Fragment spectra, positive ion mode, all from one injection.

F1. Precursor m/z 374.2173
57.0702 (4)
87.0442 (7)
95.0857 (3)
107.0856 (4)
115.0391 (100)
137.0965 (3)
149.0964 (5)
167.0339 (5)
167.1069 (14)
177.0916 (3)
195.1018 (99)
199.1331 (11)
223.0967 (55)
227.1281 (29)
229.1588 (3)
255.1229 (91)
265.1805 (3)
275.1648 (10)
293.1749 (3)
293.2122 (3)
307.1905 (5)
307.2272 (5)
Likely formula C18H28O7 ([M+NH4]+, ion C18H32NO7+). RT 1222 s.
Peaks:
  275.1648 C17H23O3+ (loss of CH9NO4)
  255.1229 C13H19O5+ (loss of C5H13NO2)
  227.1281 C12H19O4+ (loss of C6H13NO3)
  199.1331 C11H19O3+ (loss of C7H13NO4)
  195.1018 C11H15O3+ (loss of C7H17NO4)
  167.1069 C10H15O2+
  167.0339 C8H7O4+
  149.0964 C10H13O+
  115.0391 C5H7O3+
  107.0856 C8H11+
  87.0442 C4H7O2+
  57.0702 C4H9+

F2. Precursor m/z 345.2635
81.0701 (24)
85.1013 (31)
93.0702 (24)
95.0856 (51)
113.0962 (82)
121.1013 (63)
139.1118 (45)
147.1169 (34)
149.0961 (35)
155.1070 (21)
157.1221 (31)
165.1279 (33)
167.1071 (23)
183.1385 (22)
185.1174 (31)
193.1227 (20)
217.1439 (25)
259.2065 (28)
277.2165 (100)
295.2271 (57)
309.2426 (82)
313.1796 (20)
A weak lead: FA 18:1;O3 methyl ester, C19H36O5, [M+H]+. RT 1222 s.
Peaks:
  309.2426 C19H33O3+ (loss of 2 H2O)
  295.2271 C18H31O3+ (loss of CH6O2)
  277.2165 C18H29O2+ (loss of CH8O3)
  259.2065 C18H27O+ (loss of CH10O4)
  217.1439 C11H21O4+ (loss of C8H16O)
  185.1174 C10H17O3+ (loss of C9H20O2)
  183.1385 C11H19O2+ (loss of C8H18O3)
  167.1071 C10H15O2+ (loss of C9H22O3)
  165.1279 C11H17O+ (loss of C8H20O4)
  157.1221 C9H17O2+ (loss of C10H20O3)
  155.1070 C9H15O2+ (loss of C10H22O3)
  149.0961 C10H13O+ (loss of C9H24O4)
  147.1169 C11H15+ (loss of C8H22O5)
  139.1118 C9H15O+
  121.1013 C9H13+
  113.0962 C7H13O+
  95.0856 C7H11+
  93.0702 C7H9+
  85.1013 C6H13+
  81.0701 C6H9+

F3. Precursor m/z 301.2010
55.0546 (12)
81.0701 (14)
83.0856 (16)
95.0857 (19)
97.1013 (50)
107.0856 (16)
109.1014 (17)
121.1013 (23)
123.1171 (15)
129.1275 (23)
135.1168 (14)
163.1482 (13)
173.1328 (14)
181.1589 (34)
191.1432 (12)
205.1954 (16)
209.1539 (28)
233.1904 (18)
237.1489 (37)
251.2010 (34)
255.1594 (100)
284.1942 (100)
Likely formula C16H28O5 ([M+H]+, ion C16H29O5+). RT 1222 s.
Peaks:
  255.1594 C14H23O4+ (loss of C2H6O)
  237.1489 C14H21O3+ (loss of C2H8O2)
  209.1539 C13H21O2+ (loss of C3H8O3)
  205.1954 C15H25+ (loss of CH4O5)
  191.1432 C13H19O+ (loss of C3H10O4)
  181.1589 C12H21O+ (loss of C4H8O4)
  173.1328 C13H17+ (loss of C3H12O5)
  163.1482 C12H19+ (loss of C4H10O5)
  135.1168 C10H15+ (loss of C6H14O5)
  129.1275 C8H17O+ (loss of C8H12O4)
  123.1171 C9H15+ (loss of C7H14O5)
  121.1013 C9H13+ (loss of C7H16O5)
  109.1014 C8H13+ (loss of C8H16O5)
  107.0856 C8H11+ (loss of C8H18O5)
  97.1013 C7H13+
  95.0857 C7H11+
  83.0856 C6H11+
  81.0701 C6H9+
  55.0546 C4H7+

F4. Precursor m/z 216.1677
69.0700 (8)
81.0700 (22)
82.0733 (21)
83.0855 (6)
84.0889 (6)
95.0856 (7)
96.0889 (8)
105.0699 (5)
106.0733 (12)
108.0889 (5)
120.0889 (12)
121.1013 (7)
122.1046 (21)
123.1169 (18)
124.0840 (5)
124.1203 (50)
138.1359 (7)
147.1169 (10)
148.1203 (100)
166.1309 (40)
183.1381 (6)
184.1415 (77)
The ion is C12H23O3+. The selected precursor is its M+1 isotope peak. RT 1223 s.

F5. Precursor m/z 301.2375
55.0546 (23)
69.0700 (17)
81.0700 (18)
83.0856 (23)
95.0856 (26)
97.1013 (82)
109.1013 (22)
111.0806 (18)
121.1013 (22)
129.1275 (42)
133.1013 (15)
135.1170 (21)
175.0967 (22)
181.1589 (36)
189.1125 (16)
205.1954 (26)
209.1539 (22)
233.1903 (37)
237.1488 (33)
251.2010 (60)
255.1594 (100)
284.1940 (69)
Ion formula probably C17H33O4+. RT 1224 s.
Peaks:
  251.2010 C16H27O2+ (loss of CH6O2)
  233.1903 C16H25O+ (loss of CH8O3)
  205.1954 C15H25+ (loss of C2H8O4)
  189.1125 C9H17O4+ (loss of C8H16)
  181.1589 C12H21O+ (loss of C5H12O3)
  175.0967 C8H15O4+ (loss of C9H18)
  135.1170 C10H15+ (loss of C7H18O4)
  133.1013 C10H13+ (loss of C7H20O4)
  129.1275 C8H17O+ (loss of C9H16O3)
  121.1013 C9H13+ (loss of C8H20O4)
  111.0806 C7H11O+ (loss of C10H22O3)
  109.1013 C8H13+ (loss of C9H20O4)
  97.1013 C7H13+
  95.0856 C7H11+
  83.0856 C6H11+
  81.0700 C6H9+
  69.0700 C5H9+
  55.0546 C4H7+

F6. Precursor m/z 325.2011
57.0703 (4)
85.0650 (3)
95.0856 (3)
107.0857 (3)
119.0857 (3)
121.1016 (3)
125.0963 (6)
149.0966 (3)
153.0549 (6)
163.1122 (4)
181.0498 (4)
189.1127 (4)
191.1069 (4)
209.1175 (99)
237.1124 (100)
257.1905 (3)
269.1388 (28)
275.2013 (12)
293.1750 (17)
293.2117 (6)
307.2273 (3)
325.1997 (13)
Likely formula C18H28O5 ([M+H]+, ion C18H29O5+). RT 1225 s.
Peaks:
  325.1997 precursor
  293.1750 C17H25O4+ (loss of CH4O)
  269.1388 C14H21O5+ (loss of C4H8)
  237.1124 C13H17O4+ (loss of C5H12O)
  209.1175 C12H17O3+ (loss of C6H12O2)
  191.1069 C12H15O2+ (loss of C6H14O3)
  181.0498 C9H9O4+ (loss of C9H20O)
  163.1122 C11H15O+ (loss of C7H14O4)
  153.0549 C8H9O3+ (loss of C10H20O2)
  125.0963 C8H13O+
  57.0703 C4H9+

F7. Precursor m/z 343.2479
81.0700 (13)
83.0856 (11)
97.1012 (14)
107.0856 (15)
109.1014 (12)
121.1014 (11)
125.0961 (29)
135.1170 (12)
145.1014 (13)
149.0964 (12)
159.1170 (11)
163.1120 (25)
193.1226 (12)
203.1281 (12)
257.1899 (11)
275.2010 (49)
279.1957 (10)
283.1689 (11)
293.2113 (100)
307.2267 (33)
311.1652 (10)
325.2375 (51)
A weak lead: FA 18:2;O3 methyl ester, C19H34O5, [M+H]+. RT 1226 s.
Peaks:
  325.2375 C19H33O4+ (loss of H2O)
  307.2267 C19H31O3+ (loss of 2 H2O)
  293.2113 C18H29O3+ (loss of CH6O2)
  279.1957 C17H27O3+ (loss of C2H8O2)
  275.2010 C18H27O2+ (loss of CH8O3)
  257.1899 C18H25O+ (loss of CH10O4)
  203.1281 C10H19O4+ (loss of C9H16O)
  163.1120 C11H15O+ (loss of C8H20O4)
  159.1170 C12H15+ (loss of C7H20O5)
  149.0964 C10H13O+ (loss of C9H22O4)
  145.1014 C11H13+ (loss of C8H22O5)
  135.1170 C10H15+
  125.0961 C8H13O+
  121.1014 C9H13+
  109.1014 C8H13+
  107.0856 C8H11+
  97.1012 C7H13+
  83.0856 C6H11+
  81.0700 C6H9+

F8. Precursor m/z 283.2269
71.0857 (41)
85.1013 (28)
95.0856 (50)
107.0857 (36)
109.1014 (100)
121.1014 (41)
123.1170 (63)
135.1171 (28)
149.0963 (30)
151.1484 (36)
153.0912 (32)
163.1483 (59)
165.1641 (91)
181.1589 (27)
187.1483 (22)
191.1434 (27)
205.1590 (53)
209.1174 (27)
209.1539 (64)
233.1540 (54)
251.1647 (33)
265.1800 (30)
Ion formula probably C17H31O3+. RT 1228 s.
Peaks:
  209.1539 C13H21O2+ (loss of C4H10O)
  205.1590 C14H21O+ (loss of C3H10O2)
  187.1483 C14H19+ (loss of C3H12O3)
  181.1589 C12H21O+ (loss of C5H10O2)
  165.1641 C12H21+ (loss of C5H10O3)
  163.1483 C12H19+ (loss of C5H12O3)
  153.0912 C9H13O2+ (loss of C8H18O)
  151.1484 C11H19+ (loss of C6H12O3)
  149.0963 C10H13O+ (loss of C7H18O2)
  135.1171 C10H15+ (loss of C7H16O3)
  123.1170 C9H15+ (loss of C8H16O3)
  121.1014 C9H13+ (loss of C8H18O3)
  109.1014 C8H13+ (loss of C9H18O3)
  107.0857 C8H11+ (loss of C9H20O3)
  95.0856 C7H11+ (loss of C10H20O3)
  85.1013 C6H13+ (loss of C11H18O3)
  71.0857 C5H11+

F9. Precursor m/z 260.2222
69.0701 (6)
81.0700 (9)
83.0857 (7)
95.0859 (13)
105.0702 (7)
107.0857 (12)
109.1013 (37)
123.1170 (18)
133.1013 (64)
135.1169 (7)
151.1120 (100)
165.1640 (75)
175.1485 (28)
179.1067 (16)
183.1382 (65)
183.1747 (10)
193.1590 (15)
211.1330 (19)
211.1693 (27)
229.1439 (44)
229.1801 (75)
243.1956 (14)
Likely formula C14H26O3 ([M+NH4]+, ion C14H30NO3+). RT 1228 s.
Peaks:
  243.1956 C14H27O3+ (loss of NH3)
  229.1801 C13H25O3+ (loss of CH5N)
  211.1693 C13H23O2+ (loss of CH7NO)
  193.1590 C13H21O+ (loss of CH9NO2)
  183.1747 C12H23O+ (loss of C2H7NO2)
  183.1382 C11H19O2+ (loss of C3H11NO)
  175.1485 C13H19+ (loss of CH11NO3)
  165.1640 C12H21+ (loss of C2H9NO3)
  135.1169 C10H15+ (loss of C4H15NO3)
  133.1013 C10H13+ (loss of C4H17NO3)
  123.1170 C9H15+ (loss of C5H15NO3)
  109.1013 C8H13+ (loss of C6H17NO3)
  107.0857 C8H11+ (loss of C6H19NO3)
  105.0702 C8H9+ (loss of C6H21NO3)
  95.0859 C7H11+ (loss of C7H19NO3)
  83.0857 C6H11+ (loss of C8H19NO3)
  81.0700 C6H9+ (loss of C8H21NO3)
  69.0701 C5H9+ (loss of C9H21NO3)

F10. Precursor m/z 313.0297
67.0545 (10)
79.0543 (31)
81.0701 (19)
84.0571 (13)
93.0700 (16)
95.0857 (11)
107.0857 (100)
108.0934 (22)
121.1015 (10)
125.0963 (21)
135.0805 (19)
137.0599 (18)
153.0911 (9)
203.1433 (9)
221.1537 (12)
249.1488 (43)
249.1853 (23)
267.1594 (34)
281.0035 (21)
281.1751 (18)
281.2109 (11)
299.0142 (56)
Ion formula probably C7H15NaO10P+. The call may need more than this one scan. Much of the strong signal is not assigned to this ion. RT 1229 s.

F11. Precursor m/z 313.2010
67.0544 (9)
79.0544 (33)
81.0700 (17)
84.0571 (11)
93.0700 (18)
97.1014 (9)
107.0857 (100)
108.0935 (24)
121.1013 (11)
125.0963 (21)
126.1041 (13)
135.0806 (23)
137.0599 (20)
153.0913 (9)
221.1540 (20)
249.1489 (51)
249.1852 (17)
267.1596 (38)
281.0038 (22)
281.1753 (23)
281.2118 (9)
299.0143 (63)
Likely formula C17H28O5 ([M+H]+, ion C17H29O5+). RT 1230 s.
Peaks:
  281.1753 C16H25O4+ (loss of CH4O)
  267.1596 C15H23O4+ (loss of C2H6O)
  249.1852 C16H25O2+ (loss of CH2O2 + H2O)
  249.1489 C15H21O3+ (loss of C2H8O2)
  221.1540 C14H21O2+ (loss of C3H8O3)
  153.0913 C9H13O2+ (loss of C8H16O3)
  137.0599 C8H9O2+ (loss of C9H20O3)
  135.0806 C9H11O+ (loss of C8H18O4)
  125.0963 C8H13O+ (loss of C9H16O4)
  121.1013 C9H13+ (loss of C8H16O5)
  107.0857 C8H11+
  97.1014 C7H13+
  93.0700 C7H9+
  81.0700 C6H9+
  79.0544 C6H7+
  67.0544 C5H7+

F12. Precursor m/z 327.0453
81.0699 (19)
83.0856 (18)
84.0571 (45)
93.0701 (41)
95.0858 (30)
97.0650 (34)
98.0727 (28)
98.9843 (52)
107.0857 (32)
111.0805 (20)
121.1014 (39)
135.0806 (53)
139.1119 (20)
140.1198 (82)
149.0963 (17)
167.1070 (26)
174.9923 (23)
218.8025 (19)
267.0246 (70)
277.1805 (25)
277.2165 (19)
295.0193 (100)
Losses from the precursor: CH4O to 295.0193, C2H4O2 to 267.0246. Low-mass fragments fit 121.1014 C9H13+, 111.0805 C7H11O+, 107.0857 C8H11+, 97.0650 C6H9O+, 95.0858 C7H11+, 93.0701 C7H9+, 83.0856 C6H11+, 81.0699 C6H9+. Candidate ion formulas, none certain: C15H16ClO4S+ (85% of fragment height). RT 1231 s.

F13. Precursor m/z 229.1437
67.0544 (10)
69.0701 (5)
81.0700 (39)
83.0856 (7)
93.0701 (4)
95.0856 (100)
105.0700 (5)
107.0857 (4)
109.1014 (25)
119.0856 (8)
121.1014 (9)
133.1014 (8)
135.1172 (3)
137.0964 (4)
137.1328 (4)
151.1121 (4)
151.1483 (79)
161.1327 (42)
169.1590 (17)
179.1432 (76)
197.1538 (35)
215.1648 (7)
Likely formula C12H20O4 ([M+H]+, ion C12H21O4+). RT 1231 s.
Peaks:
  151.1483 C11H19+ (loss of CH2O4)
  133.1014 C10H13+ (loss of C2H8O4)
  121.1014 C9H13+ (loss of C3H8O4)
  119.0856 C9H11+ (loss of C3H10O4)
  109.1014 C8H13+ (loss of C4H8O4)
  105.0700 C8H9+ (loss of C4H12O4)
  95.0856 C7H11+ (loss of C5H10O4)
  83.0856 C6H11+ (loss of C6H10O4)
  81.0700 C6H9+ (loss of C6H12O4)
  69.0701 C5H9+ (loss of C7H12O4)
  67.0544 C5H7+ (loss of C7H14O4)

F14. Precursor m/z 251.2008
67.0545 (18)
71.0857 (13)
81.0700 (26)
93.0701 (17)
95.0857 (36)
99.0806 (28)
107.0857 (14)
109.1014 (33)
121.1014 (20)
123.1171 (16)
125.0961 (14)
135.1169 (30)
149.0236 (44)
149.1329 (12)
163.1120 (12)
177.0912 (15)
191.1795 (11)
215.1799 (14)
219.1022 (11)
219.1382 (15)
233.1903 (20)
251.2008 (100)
The ion is C16H27O2+. RT 1232 s.
Peaks:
  251.2008 precursor
  233.1903 C16H25O+ (loss of H2O)
  215.1799 C16H23+ (loss of 2 H2O)
  191.1795 C14H23+ (loss of C2H4O2)
  163.1120 C11H15O+ (loss of C5H12O)
  149.1329 C11H17+ (loss of C5H10O2)
  135.1169 C10H15+ (loss of C6H12O2)
  125.0961 C8H13O+ (loss of C8H14O)
  123.1171 C9H15+ (loss of C7H12O2)
  121.1014 C9H13+ (loss of C7H14O2)
  109.1014 C8H13+ (loss of C8H14O2)
  107.0857 C8H11+ (loss of C8H16O2)
  99.0806 C6H11O+ (loss of C10H16O)
  95.0857 C7H11+ (loss of C9H16O2)
  93.0701 C7H9+ (loss of C9H18O2)
  81.0700 C6H9+ (loss of C10H18O2)
  71.0857 C5H11+ (loss of C11H16O2)
  67.0545 C5H7+ (loss of C11H20O2)

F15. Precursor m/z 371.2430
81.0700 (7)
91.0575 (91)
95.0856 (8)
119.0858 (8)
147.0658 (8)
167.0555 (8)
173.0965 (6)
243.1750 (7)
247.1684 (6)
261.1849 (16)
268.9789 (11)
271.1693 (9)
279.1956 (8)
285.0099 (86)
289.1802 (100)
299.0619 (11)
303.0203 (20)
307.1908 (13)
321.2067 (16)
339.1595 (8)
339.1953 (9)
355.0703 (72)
Likely siloxane background ion. RT 1233 s.

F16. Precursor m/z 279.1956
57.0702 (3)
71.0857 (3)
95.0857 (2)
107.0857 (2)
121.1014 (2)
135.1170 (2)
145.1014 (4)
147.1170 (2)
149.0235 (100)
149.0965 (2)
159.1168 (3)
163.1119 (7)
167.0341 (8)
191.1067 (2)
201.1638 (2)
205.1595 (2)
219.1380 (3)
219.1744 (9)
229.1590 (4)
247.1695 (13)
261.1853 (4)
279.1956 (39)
The ion is C17H27O3+. RT 1234 s.

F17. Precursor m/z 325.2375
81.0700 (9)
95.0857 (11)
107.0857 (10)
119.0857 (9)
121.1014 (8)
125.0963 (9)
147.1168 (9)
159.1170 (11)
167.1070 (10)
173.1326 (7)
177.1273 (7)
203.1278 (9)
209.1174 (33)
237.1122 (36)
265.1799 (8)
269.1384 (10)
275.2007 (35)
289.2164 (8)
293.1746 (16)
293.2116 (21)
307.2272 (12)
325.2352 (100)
Losses from the precursor: H2O to 307.2272, CH4O to 293.2116, 2 H2O to 289.2164. Low-mass fragments fit 167.1070 C10H15O2+, 147.1168 C11H15+, 125.0963 C8H13O+, 121.1014 C9H13+, 119.0857 C9H11+, 107.0857 C8H11+, 95.0857 C7H11+, 81.0700 C6H9+. RT 1238 s.

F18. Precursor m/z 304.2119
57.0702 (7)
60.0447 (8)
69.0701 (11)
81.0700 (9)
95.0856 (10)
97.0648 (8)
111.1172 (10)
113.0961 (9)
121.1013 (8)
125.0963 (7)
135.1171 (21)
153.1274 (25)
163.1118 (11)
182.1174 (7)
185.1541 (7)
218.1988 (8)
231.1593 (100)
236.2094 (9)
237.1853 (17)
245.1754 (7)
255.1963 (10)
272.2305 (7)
Ion formula probably C15H30NO5+. The call may need more than this one scan. RT 1238 s.
Peaks:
  245.1754 C13H25O4+ (loss of C2H5NO)
  231.1593 C12H23O4+ (loss of C3H7NO)
  185.1541 C11H21O2+ (loss of C4H9NO3)
  163.1118 C11H15O+ (loss of C4H15NO4)
  153.1274 C10H17O+ (loss of C5H13NO4)
  135.1171 C10H15+ (loss of C5H15NO5)
  125.0963 C8H13O+ (loss of C7H17NO4)
  121.1013 C9H13+ (loss of C6H17NO5)
  113.0961 C7H13O+ (loss of C8H17NO4)
  111.1172 C8H15+ (loss of C7H15NO5)
  97.0648 C6H9O+
  95.0856 C7H11+
  81.0700 C6H9+
  69.0701 C5H9+
  57.0702 C4H9+

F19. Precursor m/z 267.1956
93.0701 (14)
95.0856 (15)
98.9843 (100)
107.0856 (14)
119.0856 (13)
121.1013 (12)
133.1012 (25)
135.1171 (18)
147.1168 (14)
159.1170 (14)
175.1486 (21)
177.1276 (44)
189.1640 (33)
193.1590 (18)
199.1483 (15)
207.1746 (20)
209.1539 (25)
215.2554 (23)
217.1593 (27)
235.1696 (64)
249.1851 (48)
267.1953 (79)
The ion is C16H27O3+. RT 1239 s.
Peaks:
  267.1953 precursor
  249.1851 C16H25O2+ (loss of H2O)
  235.1696 C15H23O2+ (loss of CH4O)
  217.1593 C15H21O+ (loss of CH6O2)
  209.1539 C13H21O2+ (loss of C3H6O)
  207.1746 C14H23O+ (loss of C2H4O2)
  199.1483 C15H19+ (loss of CH8O3)
  193.1590 C13H21O+ (loss of C3H6O2)
  189.1640 C14H21+ (loss of C2H6O3)
  177.1276 C12H17O+ (loss of C4H10O2)
  175.1486 C13H19+ (loss of C3H8O3)
  147.1168 C11H15+ (loss of C5H12O3)
  135.1171 C10H15+ (loss of C6H12O3)
  133.1012 C10H13+ (loss of C6H14O3)
  121.1013 C9H13+ (loss of C7H14O3)
  119.0856 C9H11+ (loss of C7H16O3)
  107.0856 C8H11+ (loss of C8H16O3)
  95.0856 C7H11+ (loss of C9H16O3)
  93.0701 C7H9+ (loss of C9H18O3)

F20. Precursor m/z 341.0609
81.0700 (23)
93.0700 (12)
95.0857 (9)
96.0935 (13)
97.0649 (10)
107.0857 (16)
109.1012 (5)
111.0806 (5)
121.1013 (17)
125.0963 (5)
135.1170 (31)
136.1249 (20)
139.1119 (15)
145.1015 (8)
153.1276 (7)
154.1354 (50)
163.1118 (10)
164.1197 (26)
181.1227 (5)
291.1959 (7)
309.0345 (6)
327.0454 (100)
Low-mass fragments fit 139.1119 C9H15O+, 135.1170 C10H15+, 125.0963 C8H13O+, 121.1013 C9H13+, 111.0806 C7H11O+, 107.0857 C8H11+, 97.0649 C6H9O+, 95.0857 C7H11+, 93.0700 C7H9+, 81.0700 C6H9+. Candidate ion formulas, none certain: C13H18BrN4O2+ (97% of fragment height). RT 1240 s.

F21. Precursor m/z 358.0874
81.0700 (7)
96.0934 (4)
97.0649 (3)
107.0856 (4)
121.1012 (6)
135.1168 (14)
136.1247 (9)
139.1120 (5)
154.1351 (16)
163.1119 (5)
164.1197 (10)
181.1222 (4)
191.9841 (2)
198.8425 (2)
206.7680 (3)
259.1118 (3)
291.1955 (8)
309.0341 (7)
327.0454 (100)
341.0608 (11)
Losses from the precursor: NH3 to 341.0608, CH5N to 327.0454. Low-mass fragments fit 135.1168 C10H15+, 121.1012 C9H13+, 81.0700 C6H9+. RT 1241 s.

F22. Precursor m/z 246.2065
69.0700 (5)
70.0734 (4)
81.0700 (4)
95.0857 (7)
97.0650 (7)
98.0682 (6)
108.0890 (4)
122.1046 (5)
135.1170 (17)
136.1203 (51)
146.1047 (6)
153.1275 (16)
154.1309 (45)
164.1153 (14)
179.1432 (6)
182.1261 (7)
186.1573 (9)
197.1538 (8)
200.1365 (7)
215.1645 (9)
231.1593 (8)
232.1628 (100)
Likely formula C13H24O3 ([M+NH4]+, ion C13H28NO3+). Much of the strong signal is not assigned to this ion. RT 1242 s.

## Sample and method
Source given for the study: environmental samples
Preparation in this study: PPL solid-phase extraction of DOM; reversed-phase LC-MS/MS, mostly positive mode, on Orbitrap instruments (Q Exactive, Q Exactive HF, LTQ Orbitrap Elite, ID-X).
Sample: extract: PPL solid-phase extraction; material: algae extract 45% in marine DOM; method: laboratory 24
Project: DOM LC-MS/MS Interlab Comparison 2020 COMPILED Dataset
